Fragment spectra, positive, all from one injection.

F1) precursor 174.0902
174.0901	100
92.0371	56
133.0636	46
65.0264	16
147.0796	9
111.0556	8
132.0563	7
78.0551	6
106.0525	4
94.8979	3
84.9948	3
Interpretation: Precursor loses HCN to 147.0796. Low-mass fragments fit 132.0563 C7H6N3+. Elutes at 8.0 min.

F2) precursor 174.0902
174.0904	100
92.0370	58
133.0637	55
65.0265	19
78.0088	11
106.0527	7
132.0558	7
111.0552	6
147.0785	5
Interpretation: Low-mass fragments fit 132.0558 C7H6N3+. Elutes at 8.8 min.

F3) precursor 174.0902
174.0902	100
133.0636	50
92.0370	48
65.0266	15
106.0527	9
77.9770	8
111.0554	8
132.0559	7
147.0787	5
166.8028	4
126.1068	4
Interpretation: Precursor loses HCN to 147.0787. Low-mass fragments fit 132.0559 C7H6N3+. Elutes at 9.3 min.

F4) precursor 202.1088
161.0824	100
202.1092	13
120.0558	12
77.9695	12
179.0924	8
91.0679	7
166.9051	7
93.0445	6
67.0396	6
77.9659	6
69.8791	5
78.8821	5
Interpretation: Composition C10H12N5+; not identified further. This scan alone may not settle the call. Confidence 0.98. Elutes at 9.4 min.
Peak assignments: 202.1092: precursor; 161.0824: C8H9N4+ (loss of C2H3N); 120.0558: C6H6N3+ (loss of C4H6N2); 93.0445: C5H5N2+

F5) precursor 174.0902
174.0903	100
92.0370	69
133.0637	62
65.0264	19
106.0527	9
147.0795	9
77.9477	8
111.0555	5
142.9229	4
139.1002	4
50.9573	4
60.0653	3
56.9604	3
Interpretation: Precursor loses HCN to 147.0795. Elutes at 9.8 min.

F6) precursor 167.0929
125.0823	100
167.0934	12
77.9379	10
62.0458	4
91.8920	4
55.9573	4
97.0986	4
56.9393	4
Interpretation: C7H11N4O+; most likely C7H10N4O as [M+H]+. No structure assigned. Confidence 0.74. Elutes at 10.0 min.
Peak assignments: 167.0934: precursor; 125.0823: C5H9N4+ (loss of C2H2O)
Possible structures for C7H10N4O [M+H]+ (probability): CC(=O)Nc1nnc(C)c(C)n1 (in silico), p=12%; CC(=O)Nc1ncc(C)c(N)n1 (in silico), p=3%; something else, p=85%

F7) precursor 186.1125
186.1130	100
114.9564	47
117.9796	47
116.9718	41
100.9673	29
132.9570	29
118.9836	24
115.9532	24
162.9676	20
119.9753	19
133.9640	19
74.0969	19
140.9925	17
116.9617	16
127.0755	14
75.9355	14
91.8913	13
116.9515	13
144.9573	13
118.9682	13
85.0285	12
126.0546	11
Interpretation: Composition C9H16NO3+; not identified further. This scan alone may not settle the call. Elutes at 10.2 min.

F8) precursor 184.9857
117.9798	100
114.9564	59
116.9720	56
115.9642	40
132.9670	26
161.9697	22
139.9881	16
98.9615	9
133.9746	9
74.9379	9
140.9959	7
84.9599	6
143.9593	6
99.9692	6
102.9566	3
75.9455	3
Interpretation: Reads as inorganic or metal-containing ion. Confidence 0.80. Elutes at 10.2 min.

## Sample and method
Organism: Homo sapiens
Mass spectrometer: Q Exactive
Study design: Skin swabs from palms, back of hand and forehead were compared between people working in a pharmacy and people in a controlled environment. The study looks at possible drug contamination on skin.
Material: skin swab
Title: Pharm vs Control Skin study
